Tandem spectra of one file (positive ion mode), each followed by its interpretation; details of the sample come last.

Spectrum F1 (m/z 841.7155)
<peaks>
pic 184.029 / 100 <C8H9O3P+•>,
pic 525.561 / 3,
pic 614.592 / 2,
pic 632.632 / 3,
pic 780.685 / 4,
pic 781.633 / 25 <C46H88NO6P+•>,
pic 782.621 / 12,
pic 811.763 / 9,
pic 812.676 / 4,
pic 823.697 / 30,
pic 841.716 / 2 <precursor>
</peaks>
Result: Likely the lipid SM 44:2;O2 (C49H97N2O6P, [M+H]+). A better scan would help confirm this. Elutes at 24.2 min.

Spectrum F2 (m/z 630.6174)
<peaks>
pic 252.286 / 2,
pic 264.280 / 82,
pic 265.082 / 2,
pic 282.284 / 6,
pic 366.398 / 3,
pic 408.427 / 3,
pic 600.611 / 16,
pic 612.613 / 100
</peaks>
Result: Tentative composition C42H80NO2+. A better scan would help confirm this. Elutes at 24.5 min.

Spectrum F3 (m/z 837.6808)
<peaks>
pic 146.982 / 11 <C2H5NaO4P+>,
pic 614.625 / 3,
pic 632.636 / 2,
pic 654.617 / 100,
pic 778.610 / 37 <C44H86NNaO6P+ (loss of C3H9N)>,
pic 837.688 / 8 <precursor>
</peaks>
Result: Likely the lipid SM 42:1;O2 (C47H95N2O6P, [M+Na]+). Elutes at 24.5 min.

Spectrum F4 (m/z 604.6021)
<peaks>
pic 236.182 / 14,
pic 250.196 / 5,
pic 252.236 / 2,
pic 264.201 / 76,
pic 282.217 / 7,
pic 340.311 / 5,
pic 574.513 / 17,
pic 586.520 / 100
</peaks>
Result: Ion formula C40H78NO2+; adduct and structure open. A better scan would help confirm this. Some main peaks are unassigned, so the spectrum may be mixed. Elutes at 24.5 min.

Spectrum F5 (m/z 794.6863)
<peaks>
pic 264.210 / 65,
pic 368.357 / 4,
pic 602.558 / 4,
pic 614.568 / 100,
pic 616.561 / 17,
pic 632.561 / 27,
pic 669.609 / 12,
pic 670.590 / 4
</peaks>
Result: Ion formula C48H92NO7+; adduct and structure open. A better scan would help confirm this. Elutes at 24.6 min.

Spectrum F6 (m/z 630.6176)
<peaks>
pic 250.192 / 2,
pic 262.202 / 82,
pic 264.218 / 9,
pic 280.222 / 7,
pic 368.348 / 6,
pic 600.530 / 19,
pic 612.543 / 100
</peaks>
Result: Tentative composition C42H80NO2+. A better scan would help confirm this. Some main peaks are unassigned, so the spectrum may be mixed. Elutes at 24.6 min.

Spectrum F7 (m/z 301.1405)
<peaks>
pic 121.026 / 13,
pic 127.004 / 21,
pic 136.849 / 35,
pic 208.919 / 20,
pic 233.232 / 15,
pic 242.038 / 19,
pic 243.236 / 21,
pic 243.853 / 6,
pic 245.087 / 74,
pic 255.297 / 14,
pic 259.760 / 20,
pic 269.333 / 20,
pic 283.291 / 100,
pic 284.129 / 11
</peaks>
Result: Ion formula C16H22NaO4+; adduct and structure open. Another ion of the same compound would help confirm this. Some main peaks are unassigned, so the spectrum may be mixed. Elutes at 24.7 min.

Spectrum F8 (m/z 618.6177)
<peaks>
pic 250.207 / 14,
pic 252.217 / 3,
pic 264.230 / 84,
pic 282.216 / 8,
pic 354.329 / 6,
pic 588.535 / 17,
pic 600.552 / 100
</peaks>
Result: Ion formula C41H80NO2+; adduct and structure open. A better scan would help confirm this. Some main peaks are unassigned, so the spectrum may be mixed. Elutes at 24.9 min.

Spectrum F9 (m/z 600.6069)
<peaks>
pic 236.238 / 2,
pic 250.253 / 28 <C17H32N+>,
pic 264.269 / 100 <C18H34N+>,
pic 600.608 / 23 <precursor>
</peaks>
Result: Tentative composition C41H78NO+. Another ion of the same compound would help confirm this. Elutes at 25.0 min.

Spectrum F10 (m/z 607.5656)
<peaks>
pic 95.085 / 30 <C7H11+>,
pic 97.101 / 16 <C7H13+>,
pic 109.101 / 23 <C8H13+>,
pic 111.117 / 10 <C8H15+>,
pic 123.117 / 14 <C9H15+>,
pic 125.133 / 2 <C9H17+>,
pic 137.133 / 7 <C10H17+>,
pic 151.148 / 3 <C11H19+>,
pic 165.164 / 2 <C12H21+>,
pic 249.258 / 4 <C18H33+>,
pic 267.269 / 16 <C18H35O+>,
pic 268.273 / 2,
pic 268.300 / 1,
pic 607.567 / 100 <precursor>
</peaks>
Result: Ion formula C39H75O4+; adduct and structure open. Elutes at 25.0 min.

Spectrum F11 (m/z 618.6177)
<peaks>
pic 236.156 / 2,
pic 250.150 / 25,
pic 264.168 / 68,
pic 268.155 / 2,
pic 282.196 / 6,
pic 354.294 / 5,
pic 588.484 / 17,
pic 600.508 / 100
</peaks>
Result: Ion formula C41H80NO2+; adduct and structure open. A better scan would help confirm this. Some main peaks are unassigned, so the spectrum may be mixed. Elutes at 25.0 min.

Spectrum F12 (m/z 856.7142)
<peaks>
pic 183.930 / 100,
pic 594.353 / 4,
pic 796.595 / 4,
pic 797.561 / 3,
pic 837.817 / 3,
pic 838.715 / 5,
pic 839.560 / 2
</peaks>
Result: Tentative composition C50H99NO7P+. A better scan would help confirm this. Some main peaks are unassigned, so the spectrum may be mixed. Elutes at 25.1 min.

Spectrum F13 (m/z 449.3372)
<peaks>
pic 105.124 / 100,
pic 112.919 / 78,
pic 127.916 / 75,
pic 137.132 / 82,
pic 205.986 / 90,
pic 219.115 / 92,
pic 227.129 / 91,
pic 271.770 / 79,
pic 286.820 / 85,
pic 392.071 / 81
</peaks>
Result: Tentative composition C26H45N2O4+. A better scan would help confirm this. Elutes at 25.1 min.

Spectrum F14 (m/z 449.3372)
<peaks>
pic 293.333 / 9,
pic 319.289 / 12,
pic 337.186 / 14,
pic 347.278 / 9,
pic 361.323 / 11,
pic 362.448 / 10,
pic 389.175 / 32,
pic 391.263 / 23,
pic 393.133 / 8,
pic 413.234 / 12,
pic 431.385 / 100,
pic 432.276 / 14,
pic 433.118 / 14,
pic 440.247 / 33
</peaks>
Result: Tentative composition C26H45N2O4+. A better scan would help confirm this. Some main peaks are unassigned, so the spectrum may be mixed. Elutes at 25.1 min.

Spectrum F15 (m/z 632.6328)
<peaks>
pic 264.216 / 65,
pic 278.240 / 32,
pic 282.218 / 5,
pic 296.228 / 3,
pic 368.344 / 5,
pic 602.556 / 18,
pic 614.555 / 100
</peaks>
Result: Ion formula C42H82NO2+; adduct and structure open. A better scan would help confirm this. Some main peaks are unassigned, so the spectrum may be mixed. Elutes at 25.2 min.

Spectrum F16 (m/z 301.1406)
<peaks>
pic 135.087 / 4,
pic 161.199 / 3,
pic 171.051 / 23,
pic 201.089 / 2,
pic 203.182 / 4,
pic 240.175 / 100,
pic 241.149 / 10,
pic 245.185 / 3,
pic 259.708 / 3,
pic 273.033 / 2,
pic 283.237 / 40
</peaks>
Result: Ion formula C16H22NaO4+; adduct and structure open. Another ion of the same compound would help confirm this. Some main peaks are unassigned, so the spectrum may be mixed. Elutes at 25.2 min.

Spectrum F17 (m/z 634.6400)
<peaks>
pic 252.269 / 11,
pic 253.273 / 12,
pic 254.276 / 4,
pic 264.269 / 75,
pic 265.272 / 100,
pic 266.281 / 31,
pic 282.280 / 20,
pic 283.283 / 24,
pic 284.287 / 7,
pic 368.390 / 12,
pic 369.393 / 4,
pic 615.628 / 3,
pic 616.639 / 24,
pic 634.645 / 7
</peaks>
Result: Tentative composition C42H82NO2+. The selected precursor is its M+2 isotope peak. Elutes at 25.3 min.

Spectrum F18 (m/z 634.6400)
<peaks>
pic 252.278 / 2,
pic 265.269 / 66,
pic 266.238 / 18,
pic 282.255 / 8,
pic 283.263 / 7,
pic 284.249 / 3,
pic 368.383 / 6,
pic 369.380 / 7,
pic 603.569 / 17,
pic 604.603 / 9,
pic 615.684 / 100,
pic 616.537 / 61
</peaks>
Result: Tentative composition C42H82NO2+. The selected precursor is its M+2 isotope peak. Elutes at 25.3 min.

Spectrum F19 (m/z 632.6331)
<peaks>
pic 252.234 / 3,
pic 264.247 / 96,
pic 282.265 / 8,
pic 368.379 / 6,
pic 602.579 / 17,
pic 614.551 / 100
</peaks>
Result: Tentative composition C42H82NO2+. A better scan would help confirm this. Some main peaks are unassigned, so the spectrum may be mixed. Elutes at 25.3 min.

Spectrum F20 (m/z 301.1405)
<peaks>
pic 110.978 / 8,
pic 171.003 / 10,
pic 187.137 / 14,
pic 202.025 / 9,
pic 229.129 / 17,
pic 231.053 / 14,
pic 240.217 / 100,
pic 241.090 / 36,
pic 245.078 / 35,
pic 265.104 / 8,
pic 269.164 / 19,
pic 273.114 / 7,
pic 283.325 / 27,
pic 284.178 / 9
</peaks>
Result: Tentative composition C16H22NaO4+. Some main peaks are unassigned, so the spectrum may be mixed. Elutes at 25.4 min.

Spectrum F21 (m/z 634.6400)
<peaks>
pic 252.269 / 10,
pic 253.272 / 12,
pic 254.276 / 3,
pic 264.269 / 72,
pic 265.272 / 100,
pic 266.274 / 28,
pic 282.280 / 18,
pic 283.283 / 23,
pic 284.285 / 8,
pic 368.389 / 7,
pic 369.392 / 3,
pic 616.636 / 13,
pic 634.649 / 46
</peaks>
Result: Tentative composition C42H82NO2+. The selected precursor is its M+2 isotope peak. Elutes at 25.4 min.

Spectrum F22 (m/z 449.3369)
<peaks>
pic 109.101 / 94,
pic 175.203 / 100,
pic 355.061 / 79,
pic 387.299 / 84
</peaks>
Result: Tentative composition C26H45N2O4+. Elutes at 25.4 min.

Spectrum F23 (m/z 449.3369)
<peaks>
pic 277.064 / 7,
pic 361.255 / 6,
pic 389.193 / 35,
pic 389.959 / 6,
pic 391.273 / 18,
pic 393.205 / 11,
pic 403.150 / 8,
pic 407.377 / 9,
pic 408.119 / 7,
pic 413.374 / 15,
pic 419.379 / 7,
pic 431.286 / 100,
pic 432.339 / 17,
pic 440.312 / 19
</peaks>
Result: Tentative composition C26H45N2O4+. A better scan would help confirm this. Some main peaks are unassigned, so the spectrum may be mixed. Elutes at 25.4 min.

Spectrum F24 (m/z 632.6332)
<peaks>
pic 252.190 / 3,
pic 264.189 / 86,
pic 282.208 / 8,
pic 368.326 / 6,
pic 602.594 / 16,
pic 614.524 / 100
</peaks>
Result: Ion formula C42H82NO2+; adduct and structure open. A better scan would help confirm this. Elutes at 25.5 min.

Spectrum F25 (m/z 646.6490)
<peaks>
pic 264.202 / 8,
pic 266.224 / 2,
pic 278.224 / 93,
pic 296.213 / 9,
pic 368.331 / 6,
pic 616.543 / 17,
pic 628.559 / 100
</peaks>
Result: Ion formula C43H84NO2+; adduct and structure open. A better scan would help confirm this. Some main peaks are unassigned, so the spectrum may be mixed. Elutes at 25.5 min.

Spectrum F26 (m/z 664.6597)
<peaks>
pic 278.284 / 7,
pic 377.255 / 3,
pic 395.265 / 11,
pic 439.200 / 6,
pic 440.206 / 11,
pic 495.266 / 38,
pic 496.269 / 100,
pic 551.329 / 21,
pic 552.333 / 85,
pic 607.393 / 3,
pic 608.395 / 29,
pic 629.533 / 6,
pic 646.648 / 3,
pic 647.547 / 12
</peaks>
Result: Tentative composition C43H86NO3+. Some main peaks are unassigned, so the spectrum may be mixed. Elutes at 25.5 min.

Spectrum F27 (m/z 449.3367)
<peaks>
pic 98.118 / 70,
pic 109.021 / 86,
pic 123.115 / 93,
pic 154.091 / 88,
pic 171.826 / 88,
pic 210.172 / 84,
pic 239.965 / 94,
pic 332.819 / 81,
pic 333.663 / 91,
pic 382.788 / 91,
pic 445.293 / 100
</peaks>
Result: Tentative composition C26H45N2O4+. A better scan would help confirm this. Elutes at 25.6 min.

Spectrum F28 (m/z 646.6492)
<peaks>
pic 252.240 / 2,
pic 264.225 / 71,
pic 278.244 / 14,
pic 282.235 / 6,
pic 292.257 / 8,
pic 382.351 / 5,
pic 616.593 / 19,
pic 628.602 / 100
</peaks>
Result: Tentative composition C43H84NO2+. A better scan would help confirm this. Some main peaks are unassigned, so the spectrum may be mixed. Elutes at 25.7 min.

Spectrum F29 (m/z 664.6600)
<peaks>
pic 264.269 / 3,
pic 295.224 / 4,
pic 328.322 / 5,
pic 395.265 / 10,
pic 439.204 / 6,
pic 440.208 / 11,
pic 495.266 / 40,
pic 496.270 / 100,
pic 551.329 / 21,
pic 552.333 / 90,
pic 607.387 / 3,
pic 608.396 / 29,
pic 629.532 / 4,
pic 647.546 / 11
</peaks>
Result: Tentative composition C43H86NO3+. Some main peaks are unassigned, so the spectrum may be mixed. Elutes at 25.7 min.

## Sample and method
Source: Homo sapiens
Instrument: LTQ Velos ETD
Clinical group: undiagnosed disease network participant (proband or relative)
Method: LC-MS/MS lipidomics, positive mode
Material: blood plasma
Dataset: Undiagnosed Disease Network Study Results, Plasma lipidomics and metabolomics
